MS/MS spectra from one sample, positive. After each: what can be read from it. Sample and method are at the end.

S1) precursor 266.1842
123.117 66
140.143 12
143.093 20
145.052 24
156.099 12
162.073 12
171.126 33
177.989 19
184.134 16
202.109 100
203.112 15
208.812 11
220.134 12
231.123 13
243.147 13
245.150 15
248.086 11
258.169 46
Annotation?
Small ions: 140.143 C9H18N+, 123.117 C9H15+. RT = 12.1 min

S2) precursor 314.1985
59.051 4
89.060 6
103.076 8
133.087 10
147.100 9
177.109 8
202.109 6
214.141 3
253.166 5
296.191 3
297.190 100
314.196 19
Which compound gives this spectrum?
Small ions: 103.076 C5H11O2+, 89.060 C4H9O2+. RT = 11.9 min

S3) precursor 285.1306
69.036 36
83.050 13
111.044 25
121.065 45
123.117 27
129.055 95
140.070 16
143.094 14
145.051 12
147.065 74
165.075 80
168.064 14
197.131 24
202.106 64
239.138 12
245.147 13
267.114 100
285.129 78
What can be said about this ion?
Small ions: 123.117 C9H15+, 121.065 C8H9O+, 83.050 C5H7O+. RT = 12.5 min

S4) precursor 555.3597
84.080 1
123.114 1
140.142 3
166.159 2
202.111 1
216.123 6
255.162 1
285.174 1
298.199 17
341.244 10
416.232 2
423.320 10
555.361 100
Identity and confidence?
Precursor loses C5H8O4 to 423.320. Formula candidates: C27H52N2NaO8+ (85% of fragment height). RT = 12.1 min

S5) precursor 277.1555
86.096 4 C5H12N+ loss of C10H9NO3
107.050 2 C7H7O+ loss of C8H14N2O2
123.115 2
136.075 23 C8H10NO+ loss of C7H11NO2
143.093 3
145.047 2
171.112 4 C8H15N2O2+ loss of C7H6O
190.127 1
193.140 1
202.107 6
204.138 7 C13H18NO+ loss of C2H3NO2
227.135 2
232.137 6
243.146 2
245.151 2
249.159 23 C14H21N2O2+ loss of CO
264.775 1
277.154 100 C15H21N2O3+ precursor
Which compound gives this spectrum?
Tentatively Cyclo(Tyr-Leu), CC(C)CC1NC(=O)C(Cc2ccc(O)cc2)NC1=O or a related isomer (C15H20N2O3, [M+H]+). Likely class: Carboxylic acids and derivatives. RT = 12.4 min.
Chance of each structure for C15H20N2O3 [M+H]+: Cyclo(Tyr-Leu), CC(C)CC1NC(=O)C(Cc2ccc(O)cc2)NC1=O (0.19); CCC(C)C1NC(=O)C(Cc2ccc(O)cc2)NC1=O (0.14); none of these (0.67)

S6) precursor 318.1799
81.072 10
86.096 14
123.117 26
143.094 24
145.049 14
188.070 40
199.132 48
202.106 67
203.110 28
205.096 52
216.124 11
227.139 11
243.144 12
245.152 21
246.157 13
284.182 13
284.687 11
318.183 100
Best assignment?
Best ion formula, uncertain: C17H24N3O3+. This scan alone may not settle the call. RT = 12.5 min

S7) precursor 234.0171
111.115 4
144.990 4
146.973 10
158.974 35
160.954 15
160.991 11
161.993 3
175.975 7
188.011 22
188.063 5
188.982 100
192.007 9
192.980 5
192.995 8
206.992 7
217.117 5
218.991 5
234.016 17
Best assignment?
Reads as inorganic or metal-containing ion. RT = 12.0 min

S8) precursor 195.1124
123.086 1
131.043 1
149.022 4
149.058 5
149.107 14 C9H13N2+ loss of CH2O2
153.043 1
153.058 2
153.085 1
153.979 3
167.066 1
167.082 1 C8H11N2O2+ loss of C2H4
167.088 2
177.052 9
177.103 21 C10H13N2O+ loss of H2O
195.111 100 C10H15N2O2+ precursor
Best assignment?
The ion is C10H15N2O2+. This scan alone may not settle the call. RT = 12.0 min.
Chance of each structure for C10H14N2O2 [M+H]+: 3-ethyl-4-(1H-imidazol-5-ylmethyl)oxolan-2-one, CCC1C(=O)OCC1Cc1cnc[nH]1 (0.10); Laccarin, CC(O)=C1C(O)=NC2C1=NCCC2C (0.06); 3-(4,5,6,7-tetrahydro-1H-benzimidazol-2-yl)propanoic acid, O=C(O)CCc1nc2c([nH]1)CCCC2 (0.04); none of these (0.80)

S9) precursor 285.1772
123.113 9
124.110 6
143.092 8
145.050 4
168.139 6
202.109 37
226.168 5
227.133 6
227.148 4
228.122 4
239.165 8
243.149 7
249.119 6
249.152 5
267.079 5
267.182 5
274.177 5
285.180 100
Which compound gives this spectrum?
Small ions: 168.139 C10H18NO+. RT = 11.9 min

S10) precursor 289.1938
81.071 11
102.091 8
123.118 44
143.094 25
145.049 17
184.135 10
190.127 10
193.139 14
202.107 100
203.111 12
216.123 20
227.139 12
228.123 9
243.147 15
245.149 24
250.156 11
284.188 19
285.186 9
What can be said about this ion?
Small ions: 123.118 C9H15+, 81.071 C6H9+. RT = 12.5 min

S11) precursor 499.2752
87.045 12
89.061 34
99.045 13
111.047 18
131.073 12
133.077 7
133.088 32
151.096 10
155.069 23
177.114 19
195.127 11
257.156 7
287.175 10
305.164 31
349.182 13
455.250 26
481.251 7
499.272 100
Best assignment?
Small ions: 99.045 C5H7O2+, 89.061 C4H9O2+. RT = 12.5 min

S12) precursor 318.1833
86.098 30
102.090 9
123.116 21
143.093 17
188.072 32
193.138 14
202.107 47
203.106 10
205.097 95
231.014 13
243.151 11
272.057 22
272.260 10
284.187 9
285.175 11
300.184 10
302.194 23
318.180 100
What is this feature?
Tentatively H-ile-trp-oh, CCC(C)C(N)C(=O)NC(Cc1c[nH]c2ccccc12)C(=O)O or a related isomer (C17H23N3O3, [M+H]+). RT = 12.3 min

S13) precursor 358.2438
59.052 4
89.061 6 C4H9O2+
103.075 12 C5H11O2+
116.070 3
133.085 17 C6H13O3+
147.101 20 C7H15O3+
177.111 9 C8H17O4+ loss of C7H19NO4
184.132 6
191.127 5 C9H19O4+ loss of C6H17NO4
202.105 15
226.010 4
229.157 4
253.165 4 C11H25O6+ loss of C4H11NO2
268.193 6
271.094 4
297.196 5
340.114 4
341.217 100 C15H33O8+ loss of NH3
What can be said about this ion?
Tentatively COCCOCCOCCOCCOCCOCCOCCO (C15H32O8, [M+NH4]+). RT = 12.4 min.
Chance of each structure for C15H32O8 [M+NH4]+: COCCOCCOCCOCCOCCOCCOCCO (0.62); none of these (0.38)

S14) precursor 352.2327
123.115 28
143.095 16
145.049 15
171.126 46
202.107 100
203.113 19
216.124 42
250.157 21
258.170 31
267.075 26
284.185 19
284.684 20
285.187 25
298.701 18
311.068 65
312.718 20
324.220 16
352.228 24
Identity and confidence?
No annotation. RT = 12.4 min

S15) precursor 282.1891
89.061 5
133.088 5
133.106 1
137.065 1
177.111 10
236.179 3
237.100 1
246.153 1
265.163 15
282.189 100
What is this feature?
Precursor loses NH3 to 265.163. RT = 12.0 min

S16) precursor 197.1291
105.035 3
113.074 2
123.005 6
123.080 1 C8H11O+ loss of C2H6N2O
137.061 1
141.139 5 C8H17N2+ loss of C2O2
151.035 4
151.124 1 C9H15N2+ loss of CH2O2
152.108 1
155.065 2
155.967 1
168.985 1
169.133 27 C9H17N2O+ loss of CO
179.030 2
179.067 4
179.117 6 C10H15N2O+ loss of H2O
179.132 1
197.129 100 C10H17N2O2+ precursor
Which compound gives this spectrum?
Likely formula C10H16N2O2 ([M+H]+, ion C10H17N2O2+). RT = 12.5 min

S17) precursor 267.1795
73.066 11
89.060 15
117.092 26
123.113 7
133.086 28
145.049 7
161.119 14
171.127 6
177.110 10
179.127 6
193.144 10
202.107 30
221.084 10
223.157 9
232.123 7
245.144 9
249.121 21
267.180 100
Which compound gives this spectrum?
Likely formula C12H26O6 ([M+H]+, ion C12H27O6+). RT = 12.3 min

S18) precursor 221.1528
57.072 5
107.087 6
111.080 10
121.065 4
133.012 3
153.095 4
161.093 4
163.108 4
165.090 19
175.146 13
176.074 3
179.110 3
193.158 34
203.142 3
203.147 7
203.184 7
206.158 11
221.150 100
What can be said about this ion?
Precursor loses CO to 193.158, C4H8 to 165.090. Small ions: 107.087 C8H11+. RT = 12.0 min

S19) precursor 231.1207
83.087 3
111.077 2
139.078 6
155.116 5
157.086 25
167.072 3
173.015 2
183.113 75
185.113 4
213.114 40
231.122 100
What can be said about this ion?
Best ion formula, uncertain: C11H19O5+. The call may need more than this one scan. RT = 12.3 min

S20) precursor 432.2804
89.061 17 C4H9O2+ (piece *CCOCCO)
133.086 36 C6H13O3+ (piece *CCOCCOCCO)
177.111 23 C8H17O4+ (piece *CCOCCOCCOCCO)
221.139 7 C10H21O5+ (piece *CCOCCOCCOCCOCCO)
265.164 4
327.202 5 C14H31O8+ (piece *OCCOCCOCCOCCOCCOCCOCCO)
371.228 7 C16H35O9+ (piece *OCCOCCOCCOCCOCCOCCOCCOCCO)
415.253 100 C18H39O10+ loss of NH3
432.281 10 C18H42NO10+ precursor
Identity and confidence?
Likely Nonaethylene glycol, OCCOCCOCCOCCOCCOCCOCCOCCOCCO (C18H38O10, [M+NH4]+). Likely class: Organooxygen compounds. RT = 12.2 min.
Chance of each structure for C18H38O10 [M+NH4]+: Nonaethylene glycol, OCCOCCOCCOCCOCCOCCOCCOCCOCCO (0.86); none of these (0.14)

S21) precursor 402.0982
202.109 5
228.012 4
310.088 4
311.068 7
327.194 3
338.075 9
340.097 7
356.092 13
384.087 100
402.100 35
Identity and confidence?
Precursor loses H2O to 384.087, CH2O2 to 356.092. Formula candidates: C15H20N3O8S+ (87% of fragment height). RT = 12.3 min

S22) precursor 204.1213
86.097 15 C5H12N+ loss of C4H6O4
102.056 8 C4H8NO2+ loss of C5H10O2
114.985 5
117.969 5
123.080 12 C8H11O+ loss of CH7NO3
130.052 8
132.101 13 C6H14NO2+ loss of C3H4O2
145.965 6
157.962 5
158.000 11
158.043 7
158.117 100 C8H16NO2+ loss of CH2O2
158.975 51
162.111 18
169.086 47 C9H13O3+ loss of H2O + NH3
186.112 35 C9H16NO3+ loss of H2O
187.099 32
204.123 74 C9H18NO4+ precursor
Identity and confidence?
Best ion formula, uncertain: C9H18NO4+. Likely class: Carboxylic acids and derivatives. RT = 12.3 min

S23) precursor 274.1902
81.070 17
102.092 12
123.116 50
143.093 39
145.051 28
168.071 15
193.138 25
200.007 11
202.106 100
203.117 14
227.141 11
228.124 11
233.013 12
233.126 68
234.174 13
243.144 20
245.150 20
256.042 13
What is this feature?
Small ions: 102.092 C5H12NO+, 81.070 C6H9+. RT = 12.3 min

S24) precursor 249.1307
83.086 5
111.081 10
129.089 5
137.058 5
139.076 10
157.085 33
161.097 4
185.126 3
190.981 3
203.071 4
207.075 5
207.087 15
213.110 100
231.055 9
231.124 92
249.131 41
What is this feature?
Precursor loses 2 H2O to 213.110. Small ions: 111.081 C7H11O+. RT = 12.3 min

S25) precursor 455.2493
87.044 5 C4H7O2+
89.060 15 C4H9O2+
99.044 8 C5H7O2+
111.045 6 C6H7O2+
131.070 5 C6H11O3+
133.086 25 C6H13O3+
155.069 19 C8H11O3+
177.111 10
199.097 8 C10H15O4+
243.119 5 C19H15+
261.134 15 C12H21O6+ loss of C8H18O5
281.102 5
287.155 4
305.162 12 C14H25O7+ loss of C6H14O4
363.047 5
367.193 6
411.219 7
455.251 100 C20H39O11+ precursor
Which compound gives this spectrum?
Likely formula C20H38O11 ([M+H]+, ion C20H39O11+). RT = 12.1 min

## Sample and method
Acquired on: TripleTOF 5600
Study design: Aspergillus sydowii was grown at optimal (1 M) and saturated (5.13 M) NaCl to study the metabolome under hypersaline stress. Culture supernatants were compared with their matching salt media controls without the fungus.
Run type: pooled QC
Method: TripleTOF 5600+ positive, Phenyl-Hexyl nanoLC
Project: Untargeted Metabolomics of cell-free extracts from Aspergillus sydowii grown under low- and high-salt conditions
